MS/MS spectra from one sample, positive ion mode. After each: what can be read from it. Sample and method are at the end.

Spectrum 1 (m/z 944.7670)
623.502 ... 1.00 (C41H67O4+)
599.507 ... 0.84 (C42H65NO+•)
927.723 ... 0.70
647.480 ... 0.27
337.329 ... 0.15
624.397 ... 0.09
597.592 ... 0.08
928.757 ... 0.08
625.453 ... 0.08
600.431 ... 0.07
909.707 ... 0.06
649.479 ... 0.04
601.464 ... 0.04
269.322 ... 0.04
621.589 ... 0.04
311.278 ... 0.03
287.286 ... 0.03
645.495 ... 0.03
573.470 ... 0.02
648.463 ... 0.02
ID: The ion is C61H102NO6+. Likely class: Glycerolipids. This scan alone may not settle the call. Estimated probability 0.98. Retention 26.3 min.

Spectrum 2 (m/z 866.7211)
849.697 ... 1.00 (C55H93O6+)
547.468 ... 0.73
545.496 ... 0.39 (C39H63N+•)
599.532 ... 0.23
573.485 ... 0.16 (C37H65O4+)
569.458 ... 0.15 (C37H61O4+)
571.485 ... 0.13
595.478 ... 0.13
621.503 ... 0.13
593.468 ... 0.09
831.699 ... 0.09
623.514 ... 0.07
597.525 ... 0.06 (C40H69O3+)
285.200 ... 0.05
567.455 ... 0.03
601.628 ... 0.03
549.490 ... 0.03
337.248 ... 0.03
267.224 ... 0.02
850.318 ... 0.02
ID: The ion is C55H96NO6+. Likely class: Glycerolipids. This scan alone may not settle the call. Estimated probability 0.90. Retention 26.0 min.

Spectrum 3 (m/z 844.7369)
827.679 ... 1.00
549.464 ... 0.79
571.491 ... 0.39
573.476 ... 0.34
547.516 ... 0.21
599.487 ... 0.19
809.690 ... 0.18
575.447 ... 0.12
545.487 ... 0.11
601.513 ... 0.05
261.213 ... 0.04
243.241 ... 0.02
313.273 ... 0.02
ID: The ion is C53H98NO6+. This scan alone may not settle the call. Some main peaks are unassigned, so the spectrum may be mixed. Retention 26.7 min.

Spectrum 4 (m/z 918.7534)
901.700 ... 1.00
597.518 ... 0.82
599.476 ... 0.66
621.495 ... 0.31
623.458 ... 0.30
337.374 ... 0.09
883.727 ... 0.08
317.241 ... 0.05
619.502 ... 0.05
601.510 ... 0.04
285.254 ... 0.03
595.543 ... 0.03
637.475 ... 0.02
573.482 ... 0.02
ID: Tentative composition C59H100NO6+. Some main peaks are unassigned, so the spectrum may be mixed. Retention 26.2 min.

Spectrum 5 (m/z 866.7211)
291.193 ... 1.00
317.210 ... 0.60 (C20H29O3+)
95.085 ... 0.57 (C7H11+)
547.471 ... 0.55 (C35H63O4+)
569.457 ... 0.49 (C37H61O4+)
121.101 ... 0.48 (C9H13+)
584.428 ... 0.38 (C36H58NO5+)
585.442 ... 0.32
117.070 ... 0.31 (C9H9+)
265.176 ... 0.29
545.466 ... 0.29
109.101 ... 0.29 (C8H13+)
292.199 ... 0.28
91.054 ... 0.28 (C7H7+)
161.134 ... 0.27
149.131 ... 0.26
147.118 ... 0.25
530.428 ... 0.22
311.259 ... 0.22 (C19H35O3+)
245.995 ... 0.19
597.403 ... 0.19
574.413 ... 0.18
266.218 ... 0.17
208.113 ... 0.17 (C15H14N+)
609.422 ... 0.16
ID: The ion is C55H96NO6+. Likely class: Glycerolipids. Estimated probability 0.96. Retention 26.0 min.

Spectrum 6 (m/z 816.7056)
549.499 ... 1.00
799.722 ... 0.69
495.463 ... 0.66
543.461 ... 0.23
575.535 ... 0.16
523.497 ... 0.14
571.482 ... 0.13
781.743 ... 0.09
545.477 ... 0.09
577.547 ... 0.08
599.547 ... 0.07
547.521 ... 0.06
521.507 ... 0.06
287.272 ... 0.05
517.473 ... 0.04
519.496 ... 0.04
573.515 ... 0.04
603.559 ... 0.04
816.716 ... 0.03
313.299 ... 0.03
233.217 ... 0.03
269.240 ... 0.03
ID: Tentative composition C51H94NO6+. Retention 26.4 min.

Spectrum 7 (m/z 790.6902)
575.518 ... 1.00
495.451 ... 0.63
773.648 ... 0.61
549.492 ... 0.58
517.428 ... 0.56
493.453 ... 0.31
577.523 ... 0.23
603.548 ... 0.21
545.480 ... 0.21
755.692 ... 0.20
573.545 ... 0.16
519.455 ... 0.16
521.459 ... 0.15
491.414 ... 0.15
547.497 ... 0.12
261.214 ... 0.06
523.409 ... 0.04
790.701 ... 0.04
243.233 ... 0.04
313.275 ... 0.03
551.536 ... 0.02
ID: Tentative composition C49H92NO6+. Retention 26.2 min.

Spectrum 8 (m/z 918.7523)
573.491 ... 1.00 (C40H63NO+•)
901.734 ... 0.83
597.492 ... 0.80 (C42H63NO+•)
647.531 ... 0.22
599.513 ... 0.21
621.501 ... 0.14
311.263 ... 0.14
623.517 ... 0.11
883.728 ... 0.07
571.521 ... 0.06
625.523 ... 0.06
619.474 ... 0.05 (C41H63O4+)
337.341 ... 0.04
339.293 ... 0.03
269.228 ... 0.03
595.547 ... 0.03
575.471 ... 0.03
293.238 ... 0.03
287.242 ... 0.03
ID: The ion is C59H100NO6+. Likely class: Glycerolipids. This scan alone may not settle the call. Estimated probability 0.96. Retention 26.3 min.

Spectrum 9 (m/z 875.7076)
597.523 ... 1.00
619.514 ... 1.00
595.529 ... 0.78
621.514 ... 0.21
593.505 ... 0.11
575.549 ... 0.10
857.801 ... 0.08
573.543 ... 0.06 (C35H73O5+)
858.789 ... 0.05
598.426 ... 0.05
623.580 ... 0.04
596.438 ... 0.04
620.506 ... 0.04
571.482 ... 0.04
599.523 ... 0.03
647.565 ... 0.03
577.549 ... 0.02
576.581 ... 0.02
ID: Likely formula C55H96O6 ([M+Na]+, ion C55H96NaO6+). Likely class: Glycerolipids. This scan alone may not settle the call. Estimated probability 0.91. Retention 26.8 min.

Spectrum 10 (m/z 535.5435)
535.545 ... 1.00 (C36H71O2+ (precursor))
481.498 ... 0.46 (C32H65O2+)
482.502 ... 0.14
95.085 ... 0.14 (C7H11+)
109.101 ... 0.11 (C8H13+)
97.101 ... 0.11 (C7H13+)
123.117 ... 0.08 (C9H15+)
111.117 ... 0.07 (C8H15+)
139.112 ... 0.05 (C9H15O+)
153.127 ... 0.05 (C10H17O+)
135.117 ... 0.04 (C10H15+)
137.133 ... 0.04 (C10H17+)
149.133 ... 0.04 (C11H17+)
167.143 ... 0.04 (C11H19O+)
461.472 ... 0.04 (C32H61O+)
163.148 ... 0.04 (C12H19+)
125.096 ... 0.03 (C8H13O+)
121.101 ... 0.03 (C9H13+)
177.164 ... 0.03 (C13H21+)
125.132 ... 0.03 (C9H17+)
181.159 ... 0.03 (C12H21O+)
103.075 ... 0.03 (C5H11O2+)
195.175 ... 0.03 (C13H23O+)
191.180 ... 0.02 (C14H23+)
209.190 ... 0.02 (C14H25O+)
151.148 ... 0.02 (C11H19+)
243.232 ... 0.02 (C15H31O2+)
223.206 ... 0.02 (C15H27O+)
115.075 ... 0.02
463.487 ... 0.02
229.216 ... 0.02
271.263 ... 0.02
445.477 ... 0.02
143.107 ... 0.02
285.279 ... 0.02
257.248 ... 0.02
ID: Tentative composition C36H71O2+. This scan alone may not settle the call. Estimated probability 0.82. Retention 25.8 min.
Ranked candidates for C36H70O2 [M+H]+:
0.04 octadecyl octadec-10-enoate, CCCCCCCC=CCCCCCCCCC(=O)OCCCCCCCCCCCCCCCCCC
0.03 tetradecyl (Z)-docos-13-enoate, CCCCCCCCC=CCCCCCCCCCCCC(=O)OCCCCCCCCCCCCCC
0.03 [(Z)-docos-13-enyl] tetradecanoate, CCCCCCCCC=CCCCCCCCCCCCCOC(=O)CCCCCCCCCCCCC
0.90 none of these

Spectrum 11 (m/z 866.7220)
521.442 ... 1.00 (C32H59NO4+•)
849.678 ... 0.66
545.447 ... 0.17
599.492 ... 0.15 (C38H65NO4+•)
593.480 ... 0.13 (C39H63NO3+•)
547.429 ... 0.11
621.434 ... 0.08
595.461 ... 0.07
623.516 ... 0.07
311.237 ... 0.07 (C22H31O+)
831.650 ... 0.06
571.458 ... 0.05
597.506 ... 0.04
601.455 ... 0.04
569.444 ... 0.04
625.471 ... 0.04
567.424 ... 0.04
293.190 ... 0.03
519.535 ... 0.03
573.487 ... 0.02
317.218 ... 0.02
575.496 ... 0.02
285.290 ... 0.02
522.099 ... 0.02
ID: Tentative composition C55H96NO6+. Likely class: Glycerolipids. Estimated probability 0.90. Retention 26.2 min.

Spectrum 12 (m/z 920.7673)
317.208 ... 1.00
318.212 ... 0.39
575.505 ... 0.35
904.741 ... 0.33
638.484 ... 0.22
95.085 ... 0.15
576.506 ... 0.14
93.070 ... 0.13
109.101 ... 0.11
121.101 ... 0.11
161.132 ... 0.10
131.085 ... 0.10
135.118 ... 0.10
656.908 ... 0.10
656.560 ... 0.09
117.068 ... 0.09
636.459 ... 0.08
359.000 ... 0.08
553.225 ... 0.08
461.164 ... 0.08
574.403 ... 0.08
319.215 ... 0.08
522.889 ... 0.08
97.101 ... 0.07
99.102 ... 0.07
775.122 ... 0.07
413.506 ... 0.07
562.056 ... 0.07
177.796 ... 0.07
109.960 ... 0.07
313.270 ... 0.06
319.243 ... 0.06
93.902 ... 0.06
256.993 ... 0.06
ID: The ion is C59H102NO6+. Retention 26.7 min.

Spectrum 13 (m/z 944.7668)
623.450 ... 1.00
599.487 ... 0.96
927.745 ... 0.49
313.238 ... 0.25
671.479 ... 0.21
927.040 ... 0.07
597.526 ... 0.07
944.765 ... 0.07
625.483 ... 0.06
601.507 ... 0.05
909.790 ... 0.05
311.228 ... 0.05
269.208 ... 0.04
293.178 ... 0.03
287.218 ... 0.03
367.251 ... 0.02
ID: Tentative composition C61H102NO6+. Retention 26.7 min.

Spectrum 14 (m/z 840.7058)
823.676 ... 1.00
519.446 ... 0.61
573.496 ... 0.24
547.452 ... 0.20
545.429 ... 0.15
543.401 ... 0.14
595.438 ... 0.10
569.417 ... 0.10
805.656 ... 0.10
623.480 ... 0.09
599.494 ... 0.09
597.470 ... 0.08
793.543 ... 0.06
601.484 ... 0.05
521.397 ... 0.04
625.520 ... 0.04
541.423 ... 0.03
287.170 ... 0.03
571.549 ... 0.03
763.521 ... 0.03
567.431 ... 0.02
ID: Tentative composition C53H94NO6+. This scan alone may not settle the call. Retention 25.9 min.

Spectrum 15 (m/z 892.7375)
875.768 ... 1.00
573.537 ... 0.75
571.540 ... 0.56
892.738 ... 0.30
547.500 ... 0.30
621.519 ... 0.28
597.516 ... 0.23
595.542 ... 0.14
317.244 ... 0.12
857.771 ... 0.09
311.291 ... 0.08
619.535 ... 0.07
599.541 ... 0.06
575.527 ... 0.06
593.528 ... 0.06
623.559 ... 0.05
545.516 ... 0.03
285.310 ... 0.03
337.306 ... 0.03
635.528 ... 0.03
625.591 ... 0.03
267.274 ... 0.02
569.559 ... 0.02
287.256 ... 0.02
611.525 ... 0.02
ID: Tentative composition C57H98NO6+. This scan alone may not settle the call. Retention 26.1 min.

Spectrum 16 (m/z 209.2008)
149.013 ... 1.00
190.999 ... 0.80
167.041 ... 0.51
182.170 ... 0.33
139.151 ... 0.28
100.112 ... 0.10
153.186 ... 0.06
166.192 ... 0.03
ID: The ion is C13H25N2+. This scan alone may not settle the call. Some main peaks are unassigned, so the spectrum may be mixed. Retention 25.7 min.

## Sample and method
Species: Homo sapiens
Study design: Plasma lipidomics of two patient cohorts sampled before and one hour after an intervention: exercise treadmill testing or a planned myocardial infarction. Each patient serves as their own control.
Material: plasma
Method: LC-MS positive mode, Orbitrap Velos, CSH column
Extract: modified Folch chloroform/methanol
Title: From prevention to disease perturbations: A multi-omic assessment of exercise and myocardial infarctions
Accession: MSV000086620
